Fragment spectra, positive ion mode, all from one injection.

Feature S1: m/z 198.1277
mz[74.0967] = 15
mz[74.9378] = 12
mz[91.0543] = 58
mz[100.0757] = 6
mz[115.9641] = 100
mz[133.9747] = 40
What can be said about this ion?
Composition C14H16N+; not identified further. Some main peaks are unassigned, so the spectrum may be mixed. Elutes at 494 s.

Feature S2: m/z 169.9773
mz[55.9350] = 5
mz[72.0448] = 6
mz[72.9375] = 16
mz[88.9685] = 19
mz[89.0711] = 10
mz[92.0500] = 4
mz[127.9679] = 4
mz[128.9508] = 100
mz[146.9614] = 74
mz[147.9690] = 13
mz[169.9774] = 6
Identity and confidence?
Likely inorganic or metal-containing ion. Elutes at 495 s.

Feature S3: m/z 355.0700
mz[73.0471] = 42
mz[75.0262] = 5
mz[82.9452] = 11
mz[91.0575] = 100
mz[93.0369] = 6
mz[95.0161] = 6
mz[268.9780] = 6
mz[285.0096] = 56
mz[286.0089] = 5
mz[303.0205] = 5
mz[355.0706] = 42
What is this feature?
Likely siloxane background ion. Elutes at 496 s.

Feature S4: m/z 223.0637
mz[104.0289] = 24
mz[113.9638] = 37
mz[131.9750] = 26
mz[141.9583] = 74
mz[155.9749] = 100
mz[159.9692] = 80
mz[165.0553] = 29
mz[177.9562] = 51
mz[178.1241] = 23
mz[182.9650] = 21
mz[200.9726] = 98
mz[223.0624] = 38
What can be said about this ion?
Likely inorganic or metal-containing ion. This scan alone may not settle the call. Elutes at 497 s.

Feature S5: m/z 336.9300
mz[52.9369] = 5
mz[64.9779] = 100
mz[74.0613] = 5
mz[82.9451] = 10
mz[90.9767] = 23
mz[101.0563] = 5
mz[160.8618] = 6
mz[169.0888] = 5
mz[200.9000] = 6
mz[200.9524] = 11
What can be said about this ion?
Likely inorganic or metal-containing ion. Elutes at 497 s.

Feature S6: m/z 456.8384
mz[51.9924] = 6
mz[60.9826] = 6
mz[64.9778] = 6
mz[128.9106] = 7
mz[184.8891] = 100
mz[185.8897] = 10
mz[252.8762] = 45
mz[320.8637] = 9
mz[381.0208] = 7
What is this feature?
Likely inorganic or metal-containing ion. Elutes at 501 s.

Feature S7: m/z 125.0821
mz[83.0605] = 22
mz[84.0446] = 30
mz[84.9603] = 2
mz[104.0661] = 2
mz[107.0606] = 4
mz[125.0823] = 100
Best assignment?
Composition C5H9N4+; not identified further. This scan alone may not settle the call. Elutes at 502 s.

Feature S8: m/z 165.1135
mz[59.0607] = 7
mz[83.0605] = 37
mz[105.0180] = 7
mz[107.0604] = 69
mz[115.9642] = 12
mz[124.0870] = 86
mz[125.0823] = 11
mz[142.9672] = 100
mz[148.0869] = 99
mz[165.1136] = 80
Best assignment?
Best ion formula, uncertain: C8H13N4+. Elutes at 504 s.
Assigned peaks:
59.0607 C2H7N2+ (C6H6N2 lost)
83.0605 C4H7N2+ (C4H6N2 lost)
107.0604 C6H7N2+ (C2H6N2 lost)
124.0870 C6H10N3+ (C2H3N lost)
125.0823 C5H9N4+ (C3H4 lost)
148.0869 C8H10N3+ (NH3 lost)
165.1136 C8H13N4+ (precursor)

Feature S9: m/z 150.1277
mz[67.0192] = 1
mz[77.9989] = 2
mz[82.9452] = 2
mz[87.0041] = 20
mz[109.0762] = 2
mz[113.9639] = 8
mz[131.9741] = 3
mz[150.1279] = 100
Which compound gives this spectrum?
Best ion formula, uncertain: C10H16N+. Elutes at 504 s.

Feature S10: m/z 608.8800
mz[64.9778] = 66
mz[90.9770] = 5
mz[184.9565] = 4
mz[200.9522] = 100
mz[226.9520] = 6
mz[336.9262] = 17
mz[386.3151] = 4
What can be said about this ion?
Likely inorganic or metal-containing ion. Elutes at 509 s.

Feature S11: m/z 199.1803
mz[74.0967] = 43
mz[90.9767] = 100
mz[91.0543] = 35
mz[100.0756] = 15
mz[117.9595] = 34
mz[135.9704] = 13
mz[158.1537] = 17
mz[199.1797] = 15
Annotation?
Best ion formula, uncertain: C11H23N2O+. Some main peaks are unassigned, so the spectrum may be mixed. Elutes at 511 s.

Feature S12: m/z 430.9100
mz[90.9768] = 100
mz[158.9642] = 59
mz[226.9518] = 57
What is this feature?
Likely inorganic or metal-containing ion. Elutes at 514 s.

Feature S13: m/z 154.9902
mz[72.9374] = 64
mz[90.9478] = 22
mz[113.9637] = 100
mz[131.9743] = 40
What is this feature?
Likely inorganic or metal-containing ion. Elutes at 514 s.

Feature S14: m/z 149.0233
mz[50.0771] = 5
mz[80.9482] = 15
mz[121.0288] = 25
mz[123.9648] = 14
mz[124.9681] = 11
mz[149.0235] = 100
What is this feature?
Composition C8H5O3+; not identified further. Elutes at 515 s.

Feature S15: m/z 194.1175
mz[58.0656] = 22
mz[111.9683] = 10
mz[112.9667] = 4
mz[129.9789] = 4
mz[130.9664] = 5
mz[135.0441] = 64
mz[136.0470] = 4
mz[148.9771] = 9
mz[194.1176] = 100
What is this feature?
Likely formula C11H16NO2 ([M]+, ion C11H16NO2+). Elutes at 518 s.
Possible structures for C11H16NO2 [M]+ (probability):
(4-carboxyphenyl)methyl-trimethylazanium, C[N+](C)(C)Cc1ccc(C(=O)O)cc1 0.53
not listed 0.47
Assigned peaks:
58.0656 C3H8N+ (C8H8O2 lost)
135.0441 C8H7O2+ (C3H9N lost)
194.1176 C11H16NO2+ (precursor)

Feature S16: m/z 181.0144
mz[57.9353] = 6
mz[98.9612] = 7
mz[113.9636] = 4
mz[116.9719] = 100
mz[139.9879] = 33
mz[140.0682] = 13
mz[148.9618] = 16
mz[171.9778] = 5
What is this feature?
Likely inorganic or metal-containing ion. Elutes at 519 s.

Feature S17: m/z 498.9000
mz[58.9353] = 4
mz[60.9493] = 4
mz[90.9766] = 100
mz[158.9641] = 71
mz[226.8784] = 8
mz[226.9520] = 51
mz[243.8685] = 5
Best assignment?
Likely salt cluster ion: C7H3O10F6Na6+. Elutes at 519 s.

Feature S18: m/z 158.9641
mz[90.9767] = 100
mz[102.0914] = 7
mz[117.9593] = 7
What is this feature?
Likely inorganic or metal-containing ion. Elutes at 521 s.

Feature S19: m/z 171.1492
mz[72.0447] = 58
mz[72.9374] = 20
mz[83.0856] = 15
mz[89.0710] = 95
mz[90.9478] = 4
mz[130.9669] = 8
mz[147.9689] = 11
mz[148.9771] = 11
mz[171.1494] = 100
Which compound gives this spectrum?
[M+H]+ of C9H18N2O; best candidate, uncertain: 3-Cyclohexyl-1,1-dimethylurea, CN(C)C(=O)NC1CCCCC1. Elutes at 521 s.
Possible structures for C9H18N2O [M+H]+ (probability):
3-Cyclohexyl-1,1-dimethylurea, CN(C)C(=O)NC1CCCCC1 0.59
not listed 0.41
Assigned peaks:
72.0447 C3H6NO+ (C6H13N lost)
83.0856 C6H11+ (C3H8N2O lost)
89.0710 C3H9N2O+ (C6H10 lost)
171.1494 C9H19N2O+ (precursor)

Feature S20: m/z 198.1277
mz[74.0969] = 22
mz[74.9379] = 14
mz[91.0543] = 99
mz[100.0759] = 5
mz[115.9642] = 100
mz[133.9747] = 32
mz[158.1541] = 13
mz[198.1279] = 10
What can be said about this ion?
Composition C14H16N+; not identified further. Some main peaks are unassigned, so the spectrum may be mixed. Elutes at 525 s.

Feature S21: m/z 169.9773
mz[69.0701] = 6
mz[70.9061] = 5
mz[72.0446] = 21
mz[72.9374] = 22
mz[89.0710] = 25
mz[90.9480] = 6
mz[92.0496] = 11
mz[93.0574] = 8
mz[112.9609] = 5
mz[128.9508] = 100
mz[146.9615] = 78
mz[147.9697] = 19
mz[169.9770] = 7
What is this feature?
Likely inorganic or metal-containing ion. Elutes at 527 s.

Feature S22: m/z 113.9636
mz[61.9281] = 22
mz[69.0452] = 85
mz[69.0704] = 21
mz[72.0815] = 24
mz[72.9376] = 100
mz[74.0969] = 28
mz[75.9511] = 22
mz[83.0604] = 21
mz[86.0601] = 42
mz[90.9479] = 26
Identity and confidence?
Likely iron adduct ion: FeC2H4NO+. This scan alone may not settle the call. Elutes at 527 s.

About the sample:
Acquired on: Q Exactive
Study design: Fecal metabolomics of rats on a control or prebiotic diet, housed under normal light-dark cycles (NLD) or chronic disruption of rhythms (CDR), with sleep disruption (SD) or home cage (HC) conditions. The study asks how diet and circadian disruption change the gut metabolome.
Run type: blank
Study: ONR Primary - Rat - fecal
